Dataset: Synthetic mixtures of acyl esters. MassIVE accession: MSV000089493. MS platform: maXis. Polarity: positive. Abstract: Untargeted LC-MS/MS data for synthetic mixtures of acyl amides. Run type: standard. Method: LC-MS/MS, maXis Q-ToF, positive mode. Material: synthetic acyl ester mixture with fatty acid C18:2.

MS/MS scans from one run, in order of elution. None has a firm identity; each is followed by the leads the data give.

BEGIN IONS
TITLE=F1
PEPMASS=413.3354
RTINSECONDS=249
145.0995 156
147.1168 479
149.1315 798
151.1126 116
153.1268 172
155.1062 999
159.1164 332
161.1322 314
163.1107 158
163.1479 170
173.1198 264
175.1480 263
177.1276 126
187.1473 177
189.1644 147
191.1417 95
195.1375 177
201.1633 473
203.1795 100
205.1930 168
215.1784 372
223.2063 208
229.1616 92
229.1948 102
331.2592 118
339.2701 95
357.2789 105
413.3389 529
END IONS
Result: Low-mass fragments fit 155.1062 C9H15O2+.

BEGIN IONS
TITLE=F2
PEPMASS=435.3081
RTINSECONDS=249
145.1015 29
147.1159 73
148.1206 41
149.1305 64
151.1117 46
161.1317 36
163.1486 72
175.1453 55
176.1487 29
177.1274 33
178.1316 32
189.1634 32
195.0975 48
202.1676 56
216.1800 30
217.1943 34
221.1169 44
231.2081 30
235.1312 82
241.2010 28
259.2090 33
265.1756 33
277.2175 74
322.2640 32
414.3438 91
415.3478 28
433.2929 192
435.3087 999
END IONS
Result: Unassigned.

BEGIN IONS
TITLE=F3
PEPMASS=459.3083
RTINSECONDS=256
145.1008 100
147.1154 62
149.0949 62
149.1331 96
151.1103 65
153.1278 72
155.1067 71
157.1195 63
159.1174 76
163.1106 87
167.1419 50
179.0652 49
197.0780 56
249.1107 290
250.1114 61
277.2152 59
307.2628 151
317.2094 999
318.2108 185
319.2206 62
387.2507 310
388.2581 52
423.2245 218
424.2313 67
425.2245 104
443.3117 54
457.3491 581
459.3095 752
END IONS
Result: Low-mass fragments fit 155.1067 C9H15O2+.

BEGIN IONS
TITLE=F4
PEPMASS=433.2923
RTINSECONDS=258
149.1310 23
161.1302 16
221.1157 24
235.1303 758 C12H20NaO3+ loss of C12H22O2
236.1344 108
239.1613 15
277.2152 23
359.2540 20
433.2934 999 C24H42NaO5+ precursor
END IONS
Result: Ion C24H42NaO5+, likely [M+Na]+ of C24H42O5; structure open. This ion alone may not settle the call.

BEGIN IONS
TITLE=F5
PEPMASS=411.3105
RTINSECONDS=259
145.1001 109
147.1158 242
149.0986 98
149.1316 999
151.1114 130
151.1479 82 C11H19+
153.0924 131
153.1287 170
159.1164 349
161.1354 114
163.1105 178
163.1468 173
173.1312 128 C13H17+
175.1498 101
177.1297 193
181.1237 219
181.1587 264 C12H21O+
191.1440 100
195.1379 378 C12H19O2+
203.1267 168 C10H19O4+
209.0812 93 C11H13O4+
257.1873 82
265.2182 230
275.2021 149
277.2173 136
293.2113 99 C18H29O3+ loss of C6H14O2
396.9572 78
409.2919 242
END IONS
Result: Best ion formula, uncertain: C24H43O5+.

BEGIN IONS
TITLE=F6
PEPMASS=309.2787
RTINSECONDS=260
147.1161 999
148.1196 116
149.0945 62
149.1313 460
151.1110 251
151.1472 157 C11H19+ loss of C9H18O2
153.1276 114
161.1324 650
162.1356 66
163.1475 314
165.1264 190
165.1630 165 C12H21+ loss of C8H16O2
167.1422 104 C11H19O+ loss of C9H18O
175.1471 401
176.1496 56
177.1645 57
179.1434 108 C12H19O+ loss of C8H18O
179.1791 137 C13H23+ loss of C7H14O2
181.1604 83
189.1639 183
195.1744 60 C13H23O+ loss of C7H14O
203.1793 86
219.2103 137 C16H27+ loss of C4H10O2
221.2248 65
245.2263 708 C18H29+ loss of C2H8O2
246.2284 91
263.2377 265 C18H31O+ loss of C2H6O
264.2411 74
END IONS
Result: A weak lead: FA 18:2 ethyl ester, C20H36O2, [M+H]+.

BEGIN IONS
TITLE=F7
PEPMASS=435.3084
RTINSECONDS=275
145.1009 19
147.1155 41
149.1322 42
151.1143 27
151.1478 13 C11H19+
154.1210 17
157.0998 13
161.0931 14 C9H14NaO+
161.1303 37
163.1099 24
163.1471 20
165.1280 21
171.1147 16
173.1349 15
175.1483 22
177.1273 16 C12H17O+
179.1026 15
181.0815 14
189.1633 14 C14H21+
231.2114 24
235.1302 30 C12H20NaO3+
241.1946 28
259.2050 31
277.2157 95
319.1872 17 C17H28NaO4+ loss of C7H16O
359.2554 32 C21H36NaO3+ loss of C3H8O2
433.2924 168
435.3082 999 C24H44NaO5+ precursor
END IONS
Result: Ion C24H44NaO5+, likely [M+Na]+ of C24H44O5; structure open. Class: Fatty Acyls. This ion alone may not settle the call.

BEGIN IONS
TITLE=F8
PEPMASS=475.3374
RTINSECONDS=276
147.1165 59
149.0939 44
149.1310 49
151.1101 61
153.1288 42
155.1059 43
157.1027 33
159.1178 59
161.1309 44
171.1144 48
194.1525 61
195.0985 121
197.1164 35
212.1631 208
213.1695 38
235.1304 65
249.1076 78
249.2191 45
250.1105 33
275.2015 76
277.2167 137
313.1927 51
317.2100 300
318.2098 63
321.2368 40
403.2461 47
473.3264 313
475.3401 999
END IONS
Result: Best ion formula, uncertain: C27H48NaO5+. This ion alone may not settle the call.

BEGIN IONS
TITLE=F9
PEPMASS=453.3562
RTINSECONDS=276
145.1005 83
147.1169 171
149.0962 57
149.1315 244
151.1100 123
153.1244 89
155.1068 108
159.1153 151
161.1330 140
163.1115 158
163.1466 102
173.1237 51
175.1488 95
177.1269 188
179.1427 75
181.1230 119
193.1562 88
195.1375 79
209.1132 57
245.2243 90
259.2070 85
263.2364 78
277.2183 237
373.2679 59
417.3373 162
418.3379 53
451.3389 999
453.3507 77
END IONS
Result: Best ion formula, uncertain: C27H49O5+.

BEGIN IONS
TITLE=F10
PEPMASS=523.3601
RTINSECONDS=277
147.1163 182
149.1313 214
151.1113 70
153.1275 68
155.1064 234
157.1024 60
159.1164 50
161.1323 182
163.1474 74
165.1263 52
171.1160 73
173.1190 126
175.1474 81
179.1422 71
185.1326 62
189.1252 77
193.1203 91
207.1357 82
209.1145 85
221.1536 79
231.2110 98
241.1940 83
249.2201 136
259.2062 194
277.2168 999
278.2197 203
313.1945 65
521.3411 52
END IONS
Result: Low-mass fragments fit 171.1160 C13H15+, 155.1064 C9H15O2+.

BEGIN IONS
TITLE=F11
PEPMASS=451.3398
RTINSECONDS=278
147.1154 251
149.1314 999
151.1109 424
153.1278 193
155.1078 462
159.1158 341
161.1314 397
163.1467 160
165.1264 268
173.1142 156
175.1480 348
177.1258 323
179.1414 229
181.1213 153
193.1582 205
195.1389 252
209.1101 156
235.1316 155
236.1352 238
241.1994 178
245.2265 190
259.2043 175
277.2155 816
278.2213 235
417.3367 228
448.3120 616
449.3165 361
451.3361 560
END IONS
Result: No confident match or formula.

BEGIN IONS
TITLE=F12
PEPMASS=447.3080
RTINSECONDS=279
145.0997 38
147.1151 45
149.1326 68
151.1103 38
155.1076 23
159.1161 28
161.0943 33 C9H14NaO+
163.1108 35
163.1458 26
171.1165 42 C13H15+
173.1297 33
175.1459 35
177.1667 27
221.1154 56 C11H18NaO3+
225.0417 26
235.1301 651 C12H20NaO3+
236.1281 64
241.1973 48
249.1482 19
259.2048 26
277.2169 119
295.2259 28 C18H31O3+ loss of C7H13NaO2
311.3118 20
317.2089 46 C18H30NaO3+ loss of C7H14O2
350.3063 24
373.2742 31 C24H37O3+ loss of CH7NaO2
445.2927 169
447.3079 999 C25H44NaO5+ precursor
END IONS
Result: Best ion formula, uncertain: C25H44NaO5+.

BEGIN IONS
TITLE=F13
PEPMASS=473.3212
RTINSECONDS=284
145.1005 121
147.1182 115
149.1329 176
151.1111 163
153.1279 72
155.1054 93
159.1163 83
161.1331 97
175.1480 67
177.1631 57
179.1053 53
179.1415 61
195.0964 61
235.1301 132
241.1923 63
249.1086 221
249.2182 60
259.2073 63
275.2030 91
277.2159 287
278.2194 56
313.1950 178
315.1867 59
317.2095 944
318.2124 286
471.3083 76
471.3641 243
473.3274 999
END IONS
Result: No annotation.

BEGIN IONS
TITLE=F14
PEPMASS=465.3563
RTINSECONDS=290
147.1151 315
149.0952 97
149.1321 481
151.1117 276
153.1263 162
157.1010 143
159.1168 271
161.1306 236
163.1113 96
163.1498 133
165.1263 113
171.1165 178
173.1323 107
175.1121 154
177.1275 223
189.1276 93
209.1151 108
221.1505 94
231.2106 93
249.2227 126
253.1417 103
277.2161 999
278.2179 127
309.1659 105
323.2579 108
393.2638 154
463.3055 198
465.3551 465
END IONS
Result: Low-mass fragments fit 173.1323 C13H17+, 171.1165 C13H15+, 157.1010 C12H13+.

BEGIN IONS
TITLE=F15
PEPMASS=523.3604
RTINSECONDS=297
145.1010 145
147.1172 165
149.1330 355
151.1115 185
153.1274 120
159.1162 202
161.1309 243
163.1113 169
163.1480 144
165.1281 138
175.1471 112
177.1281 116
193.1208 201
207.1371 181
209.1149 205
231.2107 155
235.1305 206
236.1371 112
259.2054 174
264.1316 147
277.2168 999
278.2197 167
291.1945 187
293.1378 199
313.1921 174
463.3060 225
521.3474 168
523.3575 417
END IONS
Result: No annotation.

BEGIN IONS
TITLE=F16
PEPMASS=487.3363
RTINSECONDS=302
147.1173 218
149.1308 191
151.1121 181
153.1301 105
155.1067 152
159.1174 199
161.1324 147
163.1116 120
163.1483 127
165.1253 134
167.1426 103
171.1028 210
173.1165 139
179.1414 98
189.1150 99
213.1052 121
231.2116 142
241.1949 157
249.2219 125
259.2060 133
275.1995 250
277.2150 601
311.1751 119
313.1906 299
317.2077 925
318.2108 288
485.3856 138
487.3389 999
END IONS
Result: Low-mass fragments fit 155.1067 C9H15O2+.

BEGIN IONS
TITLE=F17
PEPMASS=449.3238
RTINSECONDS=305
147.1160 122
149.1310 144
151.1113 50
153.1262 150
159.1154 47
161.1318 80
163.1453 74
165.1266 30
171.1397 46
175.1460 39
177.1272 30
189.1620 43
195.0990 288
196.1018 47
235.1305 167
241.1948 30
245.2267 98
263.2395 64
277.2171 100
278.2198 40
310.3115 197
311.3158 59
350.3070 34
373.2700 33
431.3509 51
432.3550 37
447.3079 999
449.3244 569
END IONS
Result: No confident match or formula.

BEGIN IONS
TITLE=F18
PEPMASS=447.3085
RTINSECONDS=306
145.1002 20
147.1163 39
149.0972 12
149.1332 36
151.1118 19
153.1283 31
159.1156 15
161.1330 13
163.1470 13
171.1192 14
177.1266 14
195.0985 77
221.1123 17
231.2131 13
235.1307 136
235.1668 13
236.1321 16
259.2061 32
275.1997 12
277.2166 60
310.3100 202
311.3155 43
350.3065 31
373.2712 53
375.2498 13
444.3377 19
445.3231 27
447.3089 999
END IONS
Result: Unknown.

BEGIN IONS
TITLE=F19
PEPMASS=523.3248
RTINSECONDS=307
145.0997 61
147.1169 80
149.1318 121
151.1129 99
155.1051 61
159.0668 50
159.1169 92
161.1317 102
163.1484 62
171.1133 59
173.1313 53 C13H17+
195.1356 56 C10H20NaO2+
249.2208 56 C17H29O+
259.2063 51 C18H27O+
269.1363 170 C12H22NaO5+
277.2164 417
291.1948 51 C18H27O3+
293.2131 56
365.2664 137
381.2998 154 C23H41O4+ loss of C4H7NaO4
391.2844 63 C24H39O4+ loss of C3H9NaO4
403.2846 106 C25H39O4+ loss of C2H9NaO4
404.2888 59
463.3021 815 C25H44NaO6+ loss of C2H4O2
464.3079 265
487.3375 51
521.3486 237
523.3257 999 C27H48NaO8+ precursor
END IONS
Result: Best ion formula, uncertain: C27H48NaO8+.
Structure candidates for C27H48O8 [M+Na]+, most likely first: 2,3-diacetyloxypropyl 12-acetyloxyoctadecanoate, CCCCCCC(CCCCCCCCCCC(=O)OCC(COC(C)=O)OC(C)=O)OC(C)=O, p=38%; something else, p=62%
